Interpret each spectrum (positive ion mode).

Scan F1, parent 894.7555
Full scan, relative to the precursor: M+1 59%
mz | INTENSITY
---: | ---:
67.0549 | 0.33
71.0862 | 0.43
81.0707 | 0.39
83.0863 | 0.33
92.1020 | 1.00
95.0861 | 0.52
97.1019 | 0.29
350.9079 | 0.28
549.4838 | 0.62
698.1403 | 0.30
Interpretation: Tentative composition C57H100NO6+. (p = 0.79). Retention 3.5 min. CE 30.
Peak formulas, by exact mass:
97.1019 C7H13+
95.0861 C7H11+
83.0863 C6H11+
81.0707 C6H9+
71.0862 C5H11+
67.0549 C5H7+

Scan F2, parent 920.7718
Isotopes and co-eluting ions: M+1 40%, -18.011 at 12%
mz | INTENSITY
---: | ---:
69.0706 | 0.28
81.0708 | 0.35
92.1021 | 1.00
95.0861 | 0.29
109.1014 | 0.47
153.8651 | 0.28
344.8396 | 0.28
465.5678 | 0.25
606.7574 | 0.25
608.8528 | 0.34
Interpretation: Ion formula C59H102NO6+; adduct and structure open. A better scan would help confirm this. Much of the strong signal is not assigned to this ion. Retention 3.5 min. CE 30.

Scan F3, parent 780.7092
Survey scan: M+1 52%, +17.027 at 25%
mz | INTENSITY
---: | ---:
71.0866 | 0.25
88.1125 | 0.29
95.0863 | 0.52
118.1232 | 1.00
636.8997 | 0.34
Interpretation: Tentative composition C48H94NO6+. (p = 0.52). Retention 3.5 min. CE 30.
Peak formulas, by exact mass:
118.1232 C6H16NO+
95.0863 C7H11+
88.1125 C5H14N+
71.0866 C5H11+

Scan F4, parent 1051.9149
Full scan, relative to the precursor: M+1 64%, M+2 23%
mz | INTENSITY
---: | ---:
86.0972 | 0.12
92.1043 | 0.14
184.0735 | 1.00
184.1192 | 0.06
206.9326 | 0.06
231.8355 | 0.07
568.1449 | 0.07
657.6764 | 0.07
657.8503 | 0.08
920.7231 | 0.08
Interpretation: Tentative composition C63H124N2O7P+. Retention 3.5 min. CE 30.
Peak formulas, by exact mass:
184.0735 C5H15NO4P+
86.0972 C5H12N+

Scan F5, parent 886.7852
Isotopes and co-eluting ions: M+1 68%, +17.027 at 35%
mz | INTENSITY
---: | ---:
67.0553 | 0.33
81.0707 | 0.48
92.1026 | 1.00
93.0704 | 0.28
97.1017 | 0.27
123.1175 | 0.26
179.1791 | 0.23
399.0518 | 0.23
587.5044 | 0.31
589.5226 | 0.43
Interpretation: Ion formula C56H104NO6+; adduct and structure open. Class: Glycerolipids. (p = 1.00). Retention 3.6 min. CE 30.
Peak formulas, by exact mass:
589.5226 C38H69O4+
587.5044 C38H67O4+
123.1175 C9H15+
97.1017 C7H13+
93.0704 C7H9+
81.0707 C6H9+
67.0553 C5H7+

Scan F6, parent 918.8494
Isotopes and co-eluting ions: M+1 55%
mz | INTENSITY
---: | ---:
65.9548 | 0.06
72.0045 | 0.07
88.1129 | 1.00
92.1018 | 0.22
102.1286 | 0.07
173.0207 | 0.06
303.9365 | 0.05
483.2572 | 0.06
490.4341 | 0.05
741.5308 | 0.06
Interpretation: Tentative composition C58H112NO6+. A better scan would help confirm this. (p = 0.82). Retention 3.6 min. CE 30.

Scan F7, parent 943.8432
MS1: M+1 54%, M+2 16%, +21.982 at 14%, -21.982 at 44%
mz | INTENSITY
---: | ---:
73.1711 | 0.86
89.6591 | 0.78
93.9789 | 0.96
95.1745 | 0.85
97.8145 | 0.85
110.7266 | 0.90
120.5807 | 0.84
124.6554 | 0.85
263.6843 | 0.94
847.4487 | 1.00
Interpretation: Ion formula C59H111N2O6+; adduct and structure open. This ion alone may not settle the call. Much of the strong signal is not assigned to this ion. Retention 3.6 min. CE 30.

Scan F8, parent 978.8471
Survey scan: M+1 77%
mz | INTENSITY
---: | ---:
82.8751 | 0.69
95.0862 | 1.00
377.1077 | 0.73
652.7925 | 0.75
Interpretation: Ion C63H112NO6+, likely [M+NH4]+ of C63H108O6; structure open. Retention 3.6 min. CE 30.

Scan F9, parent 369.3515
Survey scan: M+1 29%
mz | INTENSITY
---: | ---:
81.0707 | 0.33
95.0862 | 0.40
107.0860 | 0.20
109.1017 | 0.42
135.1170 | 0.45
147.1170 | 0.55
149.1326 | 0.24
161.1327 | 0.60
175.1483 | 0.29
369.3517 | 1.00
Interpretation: Tentatively 5-beta-cholestan-3-beta,6-beta-diol, CC(C)CCCC(C)C1CCC2C3CC(O)C4CC(O)CCC4(C)C3CCC12C or a related isomer (C27H48O2, [M+H-2H2O]+). Class: Steroids and steroid derivatives. (p = 0.68). Retention 3.6 min. CE 30.
Peak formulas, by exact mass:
369.3517 precursor
175.1483 C13H19+
161.1327 C12H17+
149.1326 C11H17+
147.1170 C11H15+
135.1170 C10H15+
109.1017 C8H13+
107.0860 C8H11+
95.0862 C7H11+
81.0707 C6H9+
Ranked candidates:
0.30 Cholesterol, CC(C)CCCC(C)C1CCC2C3CC=C4CC(O)CCC4(C)C3CCC12C as [M+H-H2O]+
0.05 5-beta-cholestan-3-beta,6-beta-diol, CC(C)CCCC(C)C1CCC2C3CC(O)C4CC(O)CCC4(C)C3CCC12C as [M+H-2H2O]+
0.65 none of these

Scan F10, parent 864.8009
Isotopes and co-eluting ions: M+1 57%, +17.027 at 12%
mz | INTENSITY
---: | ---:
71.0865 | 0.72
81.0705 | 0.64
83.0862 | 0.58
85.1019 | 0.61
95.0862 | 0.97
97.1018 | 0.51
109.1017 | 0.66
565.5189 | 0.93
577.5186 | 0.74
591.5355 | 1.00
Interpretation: Ion formula C54H106NO6+; adduct and structure open. Class: Glycerolipids. (p = 1.00). Retention 3.6 min. CE 30.
Peak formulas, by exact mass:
109.1017 C8H13+
97.1018 C7H13+
95.0862 C7H11+
85.1019 C6H13+
83.0862 C6H11+
81.0705 C6H9+
71.0865 C5H11+

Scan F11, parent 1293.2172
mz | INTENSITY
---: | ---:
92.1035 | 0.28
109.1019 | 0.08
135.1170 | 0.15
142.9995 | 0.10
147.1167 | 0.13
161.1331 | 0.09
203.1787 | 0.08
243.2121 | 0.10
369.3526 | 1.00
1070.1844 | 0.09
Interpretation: By mass alone: 161.1331 C12H17+, 135.1170 C10H15+, 109.1019 C8H13+. Formula: undetermined. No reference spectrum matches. Retention 3.6 min. CE 30.

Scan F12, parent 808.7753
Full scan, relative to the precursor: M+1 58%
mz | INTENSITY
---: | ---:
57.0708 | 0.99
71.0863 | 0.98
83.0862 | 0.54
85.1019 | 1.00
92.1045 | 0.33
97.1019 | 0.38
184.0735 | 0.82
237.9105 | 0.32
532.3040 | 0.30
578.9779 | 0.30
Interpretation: By mass alone: 97.1019 C7H13+, 85.1019 C6H13+, 83.0862 C6H11+, 71.0863 C5H11+, 57.0708 C4H9+. Formula: undetermined. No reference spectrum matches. Retention 3.6 min. CE 30.

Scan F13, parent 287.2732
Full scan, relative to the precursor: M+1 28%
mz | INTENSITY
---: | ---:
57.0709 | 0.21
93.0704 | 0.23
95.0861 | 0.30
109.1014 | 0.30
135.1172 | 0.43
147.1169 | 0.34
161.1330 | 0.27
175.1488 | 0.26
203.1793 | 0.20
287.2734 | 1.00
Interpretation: Tentative composition C21H35+. (p = 0.90). Retention 3.7 min. CE 30.
Peak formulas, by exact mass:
287.2734 precursor
175.1488 C13H19+
161.1330 C12H17+
147.1169 C11H15+
135.1172 C10H15+
109.1014 C8H13+
95.0861 C7H11+
93.0704 C7H9+
57.0709 C4H9+

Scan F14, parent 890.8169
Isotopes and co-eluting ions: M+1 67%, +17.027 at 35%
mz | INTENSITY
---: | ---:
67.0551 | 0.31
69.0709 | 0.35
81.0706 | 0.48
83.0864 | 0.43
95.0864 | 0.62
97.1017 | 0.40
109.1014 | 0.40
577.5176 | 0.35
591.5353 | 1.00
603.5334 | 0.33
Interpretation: Ion formula C56H108NO6+; adduct and structure open. Class: Glycerolipids. (p = 1.00). Retention 3.7 min. CE 30.
Peak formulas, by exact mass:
109.1014 C8H13+
97.1017 C7H13+
95.0864 C7H11+
83.0864 C6H11+
81.0706 C6H9+
69.0709 C5H9+
67.0551 C5H7+

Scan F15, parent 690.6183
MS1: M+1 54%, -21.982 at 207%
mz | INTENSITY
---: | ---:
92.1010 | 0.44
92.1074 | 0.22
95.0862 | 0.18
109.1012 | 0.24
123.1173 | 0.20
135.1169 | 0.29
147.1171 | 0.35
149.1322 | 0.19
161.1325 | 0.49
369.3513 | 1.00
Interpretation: Ion formula C47H80NO2+; adduct and structure open. A better scan would help confirm this. Retention 3.7 min. CE 30.

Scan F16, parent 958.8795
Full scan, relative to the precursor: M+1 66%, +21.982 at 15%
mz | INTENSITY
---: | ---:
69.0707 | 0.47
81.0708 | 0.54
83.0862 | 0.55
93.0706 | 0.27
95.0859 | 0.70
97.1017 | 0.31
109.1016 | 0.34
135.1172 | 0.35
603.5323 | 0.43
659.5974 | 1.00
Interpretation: Ion formula C61H116NO6+; adduct and structure open. Class: Glycerolipids. (p = 1.00). Retention 3.7 min. CE 30.
Peak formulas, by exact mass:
135.1172 C10H15+
109.1016 C8H13+
97.1017 C7H13+
95.0859 C7H11+
93.0706 C7H9+
83.0862 C6H11+
81.0708 C6H9+
69.0707 C5H9+

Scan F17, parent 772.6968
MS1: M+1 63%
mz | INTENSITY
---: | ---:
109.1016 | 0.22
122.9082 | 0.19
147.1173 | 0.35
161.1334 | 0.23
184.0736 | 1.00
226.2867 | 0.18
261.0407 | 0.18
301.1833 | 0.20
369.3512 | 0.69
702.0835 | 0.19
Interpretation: By mass alone: 161.1334 C12H17+, 147.1173 C11H15+, 109.1016 C8H13+. Formula: undetermined. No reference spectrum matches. Retention 3.7 min. CE 30.

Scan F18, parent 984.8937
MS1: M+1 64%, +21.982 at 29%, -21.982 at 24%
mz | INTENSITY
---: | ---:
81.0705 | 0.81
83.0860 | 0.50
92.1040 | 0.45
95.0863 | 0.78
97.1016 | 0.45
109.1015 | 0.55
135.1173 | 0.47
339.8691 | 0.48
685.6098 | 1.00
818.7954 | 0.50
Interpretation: Ion formula C63H118NO6+; adduct and structure open. Class: Glycerolipids. (p = 0.93). Retention 3.7 min. CE 30.
Peak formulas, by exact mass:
818.7954 C57H102O2+•
135.1173 C10H15+
109.1015 C8H13+
97.1016 C7H13+
95.0863 C7H11+
83.0860 C6H11+
81.0705 C6H9+

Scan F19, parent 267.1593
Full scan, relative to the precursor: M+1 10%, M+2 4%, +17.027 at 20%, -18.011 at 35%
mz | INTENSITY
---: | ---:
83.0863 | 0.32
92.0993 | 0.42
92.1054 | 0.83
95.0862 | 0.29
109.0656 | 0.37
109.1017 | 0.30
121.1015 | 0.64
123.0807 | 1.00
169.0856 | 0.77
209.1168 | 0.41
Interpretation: Tentative composition C15H23O4+. Retention 3.7 min. CE 30.

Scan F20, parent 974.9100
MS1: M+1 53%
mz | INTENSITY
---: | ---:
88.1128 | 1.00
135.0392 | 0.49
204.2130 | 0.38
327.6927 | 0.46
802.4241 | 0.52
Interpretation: Tentative composition C62H120NO6+. Much of the strong signal is not assigned to this ion. Retention 3.7 min. CE 30.

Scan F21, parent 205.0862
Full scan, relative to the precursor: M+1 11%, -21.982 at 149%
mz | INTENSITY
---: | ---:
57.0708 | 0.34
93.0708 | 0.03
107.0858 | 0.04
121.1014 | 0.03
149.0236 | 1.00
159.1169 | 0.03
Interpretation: Tentatively Monobutyl phthalate, CCCCOC(=O)c1ccccc1C(=O)O or a related isomer (C12H14O4, [M+H-H2O]+). Class: Benzene and substituted derivatives. (p = 0.64). Retention 3.7 min. CE 30.
Peak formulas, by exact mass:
149.0236 C8H5O3+ (loss of C4H8)
57.0708 C4H9+
Ranked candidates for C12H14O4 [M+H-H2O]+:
0.49 Monobutyl phthalate, CCCCOC(=O)c1ccccc1C(=O)O
0.51 none of these

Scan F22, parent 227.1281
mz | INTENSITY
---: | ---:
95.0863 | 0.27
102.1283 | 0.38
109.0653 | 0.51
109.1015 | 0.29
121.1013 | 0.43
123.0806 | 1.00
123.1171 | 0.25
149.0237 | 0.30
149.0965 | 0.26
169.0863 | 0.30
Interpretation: Ion C12H19O4+, likely [M+H]+ of C12H18O4; structure open. (p = 0.71) The spectrum may be mixed. Retention 3.8 min. CE 30.
Peak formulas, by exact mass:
169.0863 C9H13O3+ (loss of C3H6O)
149.0965 C10H13O+ (loss of C2H6O3)
123.1171 C9H15+
123.0806 C8H11O+
121.1013 C9H13+
109.1015 C8H13+
109.0653 C7H9O+
95.0863 C7H11+

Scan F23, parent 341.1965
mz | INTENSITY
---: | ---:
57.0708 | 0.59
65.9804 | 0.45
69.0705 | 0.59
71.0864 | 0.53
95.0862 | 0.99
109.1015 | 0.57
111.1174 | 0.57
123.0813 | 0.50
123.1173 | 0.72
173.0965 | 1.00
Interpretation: Tentative composition C18H29O6+. This spectrum alone may not be enough to confirm it. (p = 0.63) The spectrum may be mixed. Retention 3.8 min. CE 30.
Peak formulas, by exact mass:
173.0965 C12H13O+
123.1173 C9H15+
123.0813 C8H11O+
111.1174 C8H15+
109.1015 C8H13+
95.0862 C7H11+
71.0864 C5H11+
69.0705 C5H9+
57.0708 C4H9+

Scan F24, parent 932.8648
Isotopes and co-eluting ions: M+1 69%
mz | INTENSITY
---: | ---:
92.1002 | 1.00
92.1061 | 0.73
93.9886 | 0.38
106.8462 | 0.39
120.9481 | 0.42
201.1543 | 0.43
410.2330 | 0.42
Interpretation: Tentative composition C59H114NO6+. Much of the strong signal is not assigned to this ion. Retention 3.8 min. CE 30.

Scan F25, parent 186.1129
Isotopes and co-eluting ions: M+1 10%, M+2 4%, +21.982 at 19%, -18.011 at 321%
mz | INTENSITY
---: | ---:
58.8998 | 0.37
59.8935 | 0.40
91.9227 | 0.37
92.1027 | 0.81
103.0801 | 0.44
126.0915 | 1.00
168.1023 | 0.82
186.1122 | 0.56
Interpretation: Tentatively Ecgonine, CN1C2CCC1C(C(=O)O)C(O)C2 (C9H15NO3, [M+H]+). Retention 3.9 min. CE 30.

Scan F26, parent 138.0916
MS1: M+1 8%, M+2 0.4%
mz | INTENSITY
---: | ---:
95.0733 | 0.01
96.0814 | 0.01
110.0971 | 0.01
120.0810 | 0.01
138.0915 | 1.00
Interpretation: Ion C8H12NO+, likely [M+H]+ of C8H11NO; structure open. (p = 0.79). Retention 3.9 min. CE 30.
Peak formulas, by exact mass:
138.0915 precursor
120.0810 C8H10N+ (loss of H2O)
110.0971 C7H12N+ (loss of CO)
96.0814 C6H10N+ (loss of C2H2O)

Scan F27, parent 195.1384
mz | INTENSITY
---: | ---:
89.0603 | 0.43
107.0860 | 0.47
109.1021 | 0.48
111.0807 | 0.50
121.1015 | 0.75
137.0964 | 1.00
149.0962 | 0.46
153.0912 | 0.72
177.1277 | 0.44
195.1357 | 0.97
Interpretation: Losses from the precursor: H2O to 177.1277, C3H6 to 153.0912, C2H6O to 149.0962. By mass alone: 121.1015 C9H13+, 109.1021 C8H13+, 107.0860 C8H11+, 89.0603 C4H9O2+. Possible markers: 89.0603 (polyethylene glycol unit). Formula: undetermined. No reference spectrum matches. The spectrum may be mixed. Retention 3.9 min. CE 30.

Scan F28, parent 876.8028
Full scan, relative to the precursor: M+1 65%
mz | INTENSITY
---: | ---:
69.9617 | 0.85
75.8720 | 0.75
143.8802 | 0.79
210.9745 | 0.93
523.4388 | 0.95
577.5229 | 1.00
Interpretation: Tentative composition C55H106NO6+. Retention 3.9 min. CE 30.

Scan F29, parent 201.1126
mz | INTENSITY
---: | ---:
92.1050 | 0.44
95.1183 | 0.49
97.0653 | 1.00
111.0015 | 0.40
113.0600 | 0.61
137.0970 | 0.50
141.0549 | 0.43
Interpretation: Tentative composition C10H17O4+. (p = 0.68) The spectrum may be mixed. Retention 4.0 min. CE 30.
Peak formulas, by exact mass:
141.0549 C7H9O3+ (loss of C3H8O)
137.0970 C9H13O+ (loss of CH2O2 + H2O)
113.0600 C6H9O2+ (loss of C4H8O2)
97.0653 C6H9O+
Ranked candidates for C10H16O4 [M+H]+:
0.07 CC1(C)OC2OC(C3CC3)C(O)C2O1
0.05 CC1(C)OOC2(O)C1CCC1(C)OC12 (in silico)
0.88 none of these

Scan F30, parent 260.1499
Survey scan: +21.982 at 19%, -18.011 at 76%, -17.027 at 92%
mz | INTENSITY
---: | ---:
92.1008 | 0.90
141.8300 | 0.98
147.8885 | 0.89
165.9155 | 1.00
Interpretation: Tentative composition C12H22NO5+. Much of the strong signal is not assigned to this ion. Retention 4.0 min. CE 30.

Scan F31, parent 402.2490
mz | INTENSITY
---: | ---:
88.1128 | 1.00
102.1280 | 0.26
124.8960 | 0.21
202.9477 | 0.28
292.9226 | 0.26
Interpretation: By mass alone: 102.1280 C6H16N+, 88.1128 C5H14N+. Ranked ion formulas (unconfirmed): C20H36NO7+ 0.25. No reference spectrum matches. The spectrum may be mixed. Retention 4.1 min. CE 30.

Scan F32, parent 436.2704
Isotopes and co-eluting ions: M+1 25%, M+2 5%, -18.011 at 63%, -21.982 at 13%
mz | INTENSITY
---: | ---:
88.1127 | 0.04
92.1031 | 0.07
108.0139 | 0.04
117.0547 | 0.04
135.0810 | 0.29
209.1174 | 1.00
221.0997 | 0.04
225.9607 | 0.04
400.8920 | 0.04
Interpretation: [M+NH4]+ of C24H34O6, probably CC(C)OCC(O)COc1ccc(C(C)(C)c2ccc(OCC(O)CO)cc2)cc1. Class: Benzene and substituted derivatives. (p = 0.77). Retention 4.2 min. CE 30.
Peak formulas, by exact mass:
209.1174 C12H17O3+
135.0810 C9H11O+
117.0547 C5H9O3+
Ranked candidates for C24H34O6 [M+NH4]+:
0.77 CC(C)OCC(O)COc1ccc(C(C)(C)c2ccc(OCC(O)CO)cc2)cc1
0.23 none of these

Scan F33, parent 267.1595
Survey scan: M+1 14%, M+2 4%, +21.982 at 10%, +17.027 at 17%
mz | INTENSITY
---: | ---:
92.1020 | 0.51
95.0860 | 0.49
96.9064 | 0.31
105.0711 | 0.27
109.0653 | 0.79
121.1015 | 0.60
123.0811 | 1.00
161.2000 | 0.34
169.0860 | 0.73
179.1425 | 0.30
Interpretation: Ion formula C15H23O4+; adduct and structure open. A better scan would help confirm this. (p = 0.96). Retention 4.2 min. CE 30.
Peak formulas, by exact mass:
169.0860 C9H13O3+ (loss of C6H10O)
123.0811 C8H11O+
121.1015 C9H13+
109.0653 C7H9O+
105.0711 C8H9+
95.0860 C7H11+

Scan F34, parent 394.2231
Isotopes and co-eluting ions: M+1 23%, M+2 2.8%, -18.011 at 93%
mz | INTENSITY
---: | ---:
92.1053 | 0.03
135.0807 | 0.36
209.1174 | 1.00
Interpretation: Tentatively Bisphenol A bis(2,3-dihydroxypropyl) ether, CC(C)(c1ccc(OCC(O)CO)cc1)c1ccc(OCC(O)CO)cc1 (C21H28O6, [M+NH4]+). Retention 4.2 min. CE 30.

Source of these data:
Species: Homo sapiens
MS platform: Thermo Q Exactive Orbitrap
Extract: methanol
Strain: A375
Material: melanoma cells
Method: positive ion mode, C18 reversed phase
Sample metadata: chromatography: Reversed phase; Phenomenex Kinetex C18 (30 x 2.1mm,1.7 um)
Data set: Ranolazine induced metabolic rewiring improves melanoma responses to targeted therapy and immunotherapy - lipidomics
